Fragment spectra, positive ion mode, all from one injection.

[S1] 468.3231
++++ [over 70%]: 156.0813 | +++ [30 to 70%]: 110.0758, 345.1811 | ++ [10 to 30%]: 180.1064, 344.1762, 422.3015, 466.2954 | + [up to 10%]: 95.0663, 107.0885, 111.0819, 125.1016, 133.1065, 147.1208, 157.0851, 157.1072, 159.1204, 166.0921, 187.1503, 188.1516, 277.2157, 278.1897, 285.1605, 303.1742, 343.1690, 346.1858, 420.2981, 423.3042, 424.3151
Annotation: Ion formula probably C28H42N3O3+. A better scan would help confirm this. Retention 4.3 min.

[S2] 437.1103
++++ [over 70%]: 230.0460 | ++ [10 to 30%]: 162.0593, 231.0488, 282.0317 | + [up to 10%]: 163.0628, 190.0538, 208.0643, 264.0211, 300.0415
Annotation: No annotation. Retention 2.8 min.

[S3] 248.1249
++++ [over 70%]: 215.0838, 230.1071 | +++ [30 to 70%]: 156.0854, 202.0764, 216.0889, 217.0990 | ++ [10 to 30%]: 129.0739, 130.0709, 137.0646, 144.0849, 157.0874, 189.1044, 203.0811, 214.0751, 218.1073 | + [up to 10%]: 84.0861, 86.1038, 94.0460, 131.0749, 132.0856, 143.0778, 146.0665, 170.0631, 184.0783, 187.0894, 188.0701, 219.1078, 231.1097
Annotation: Reads as metal adduct ion. Retention 2.7 min.

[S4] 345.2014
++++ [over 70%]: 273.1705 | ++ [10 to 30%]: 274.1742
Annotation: Candidate ion formulas, none certain: C20H29N2OS+, score 0.22. Retention 4.1 min.

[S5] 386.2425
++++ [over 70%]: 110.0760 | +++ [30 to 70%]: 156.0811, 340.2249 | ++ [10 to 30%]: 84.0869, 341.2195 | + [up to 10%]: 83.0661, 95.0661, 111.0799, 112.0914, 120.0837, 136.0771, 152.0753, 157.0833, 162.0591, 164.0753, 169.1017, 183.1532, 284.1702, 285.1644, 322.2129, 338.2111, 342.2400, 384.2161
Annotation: Ion formula probably C17H32N5O5+. Another ion of the same compound would help confirm this. Retention 2.9 min.

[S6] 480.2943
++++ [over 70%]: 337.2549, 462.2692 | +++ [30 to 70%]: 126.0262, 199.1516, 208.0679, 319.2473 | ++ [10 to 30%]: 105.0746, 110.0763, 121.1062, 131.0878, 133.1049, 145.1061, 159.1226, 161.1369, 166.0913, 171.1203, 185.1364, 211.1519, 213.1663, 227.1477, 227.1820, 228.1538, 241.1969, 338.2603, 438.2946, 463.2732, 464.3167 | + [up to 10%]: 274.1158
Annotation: Ion formula probably C26H42NO7+. The call may need more than this one scan. Some main peaks are unassigned, so the spectrum may be mixed. Retention 4.1 min.

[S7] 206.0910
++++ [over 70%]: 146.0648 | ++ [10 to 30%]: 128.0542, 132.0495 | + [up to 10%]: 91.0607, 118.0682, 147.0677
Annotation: Candidate ion formulas, none certain: C8H11F3N3+, score 1.00. The first would be C8H10F3N3 as [M+H]+. Retention 3.9 min.

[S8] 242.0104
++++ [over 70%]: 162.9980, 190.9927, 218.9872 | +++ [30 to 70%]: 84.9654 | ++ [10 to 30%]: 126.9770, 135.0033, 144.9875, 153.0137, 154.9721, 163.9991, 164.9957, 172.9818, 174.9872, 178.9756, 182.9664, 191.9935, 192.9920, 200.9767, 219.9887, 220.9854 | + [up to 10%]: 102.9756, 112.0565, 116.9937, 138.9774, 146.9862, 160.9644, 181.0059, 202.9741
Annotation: Reads as inorganic or metal-containing ion. Retention 0.3 min.

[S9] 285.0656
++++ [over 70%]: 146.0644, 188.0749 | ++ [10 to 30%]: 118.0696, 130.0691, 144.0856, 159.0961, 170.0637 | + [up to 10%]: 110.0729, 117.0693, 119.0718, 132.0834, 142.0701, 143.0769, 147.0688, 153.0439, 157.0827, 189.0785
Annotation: Ion formula probably C11H14N2O5P+. Some main peaks are unassigned, so the spectrum may be mixed. Retention 1.2 min.

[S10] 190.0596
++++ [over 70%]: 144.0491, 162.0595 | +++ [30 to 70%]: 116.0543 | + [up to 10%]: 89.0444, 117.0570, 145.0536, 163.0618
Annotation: Likely aluminium adduct ion: AlC10H11O2+. Retention 3.7 min.

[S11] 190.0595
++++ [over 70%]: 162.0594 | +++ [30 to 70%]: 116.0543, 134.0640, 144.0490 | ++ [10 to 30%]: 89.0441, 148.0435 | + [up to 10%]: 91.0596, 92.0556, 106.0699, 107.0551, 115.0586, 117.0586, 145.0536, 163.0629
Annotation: Likely aluminium adduct ion: AlC10H11O2+. Retention 2.8 min.

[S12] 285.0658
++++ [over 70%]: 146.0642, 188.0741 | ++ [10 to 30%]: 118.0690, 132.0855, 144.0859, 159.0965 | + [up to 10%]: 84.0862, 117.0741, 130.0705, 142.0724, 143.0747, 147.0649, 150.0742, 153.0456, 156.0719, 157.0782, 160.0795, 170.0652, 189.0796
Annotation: Ion formula probably C11H14N2O5P+. Some main peaks are unassigned, so the spectrum may be mixed. Retention 1.2 min.

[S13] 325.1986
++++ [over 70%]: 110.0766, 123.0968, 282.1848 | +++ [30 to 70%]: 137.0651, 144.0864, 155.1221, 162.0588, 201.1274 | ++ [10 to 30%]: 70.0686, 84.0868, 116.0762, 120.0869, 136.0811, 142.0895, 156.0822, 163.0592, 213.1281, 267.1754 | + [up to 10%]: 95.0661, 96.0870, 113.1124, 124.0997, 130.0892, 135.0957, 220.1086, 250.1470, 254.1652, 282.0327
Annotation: By mass alone: 156.0822 C11H10N+. Retention 2.8 min.

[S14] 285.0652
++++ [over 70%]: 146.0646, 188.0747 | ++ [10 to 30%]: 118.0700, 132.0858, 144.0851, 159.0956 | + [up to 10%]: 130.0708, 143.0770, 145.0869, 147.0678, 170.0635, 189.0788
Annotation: Ion formula probably C11H14N2O5P+. Some main peaks are unassigned, so the spectrum may be mixed. Retention 1.5 min.

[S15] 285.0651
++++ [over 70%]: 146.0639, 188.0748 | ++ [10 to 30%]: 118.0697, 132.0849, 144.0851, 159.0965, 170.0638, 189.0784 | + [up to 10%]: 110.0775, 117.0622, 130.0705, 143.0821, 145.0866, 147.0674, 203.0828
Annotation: Ion formula probably C11H14N2O5P+. Some main peaks are unassigned, so the spectrum may be mixed. Retention 1.2 min.

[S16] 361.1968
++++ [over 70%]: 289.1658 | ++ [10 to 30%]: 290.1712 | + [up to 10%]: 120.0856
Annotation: Candidate ion formulas, none certain: C20H29N2O2S+, score 0.10. Retention 3.7 min.

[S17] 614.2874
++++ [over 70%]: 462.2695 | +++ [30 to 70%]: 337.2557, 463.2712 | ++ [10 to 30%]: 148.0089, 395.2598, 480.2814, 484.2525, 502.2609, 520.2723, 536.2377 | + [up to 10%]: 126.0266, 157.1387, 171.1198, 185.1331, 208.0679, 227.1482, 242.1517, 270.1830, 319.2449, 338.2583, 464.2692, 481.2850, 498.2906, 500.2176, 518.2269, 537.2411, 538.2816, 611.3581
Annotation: Ion formula probably C26H49N2O10S2+. The selected precursor is its M+1 isotope peak. Retention 4.2 min.

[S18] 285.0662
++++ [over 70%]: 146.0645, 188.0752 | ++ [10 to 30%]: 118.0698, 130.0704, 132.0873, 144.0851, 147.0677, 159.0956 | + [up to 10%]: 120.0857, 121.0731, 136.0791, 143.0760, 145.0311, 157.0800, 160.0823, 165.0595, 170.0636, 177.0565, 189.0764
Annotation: Ion formula probably C11H14N2O5P+. Some main peaks are unassigned, so the spectrum may be mixed. Retention 1.0 min.

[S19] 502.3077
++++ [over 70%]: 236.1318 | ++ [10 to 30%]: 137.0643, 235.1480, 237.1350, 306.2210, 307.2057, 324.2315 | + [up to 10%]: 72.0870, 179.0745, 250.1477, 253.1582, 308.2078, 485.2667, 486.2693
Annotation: Candidate ion formulas, none certain: C22H50NO7P2+, score 0.10. Retention 3.6 min.

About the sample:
Source: Mus musculus
Instrument: impact
Preparation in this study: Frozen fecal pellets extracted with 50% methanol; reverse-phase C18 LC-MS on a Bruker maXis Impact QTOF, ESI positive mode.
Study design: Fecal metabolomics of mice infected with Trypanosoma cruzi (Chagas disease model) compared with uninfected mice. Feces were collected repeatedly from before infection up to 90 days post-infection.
Time: day 35 post-infection
Health: Chagas disease (infected)
Material: feces
Treatment: Trypanosoma cruzi infection (CL+Luc)
Method: LC-MS C18 positive ESI, maXis Impact
Extract: 50% methanol
Latitude and longitude as deposited: 32.84 N, 117.26 W
Infection phase: post
